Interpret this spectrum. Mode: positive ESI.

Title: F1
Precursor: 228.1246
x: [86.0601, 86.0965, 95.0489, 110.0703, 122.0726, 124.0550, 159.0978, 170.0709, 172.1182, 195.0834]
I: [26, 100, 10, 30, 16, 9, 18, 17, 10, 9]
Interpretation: Ion formula probably C11H18NO4+. This scan alone may not settle the call. (p = 0.79). Elutes at 71 s.
Assigned peaks: 86.0601: C4H8NO+; 86.0965: C5H12N+; 95.0489: C6H7O+; 122.0726: C8H10O+•

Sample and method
Species named by the depositors: Homo sapiens
Instrument: maXis
Medium: brain heart infusion broth
Setting: anaerobic
Extract: SPE, 100% methanol elution
Strain: Enterococcus faecium 503
Material: culture supernatant
Method: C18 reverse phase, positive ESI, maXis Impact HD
Data set: HMP cultures full set
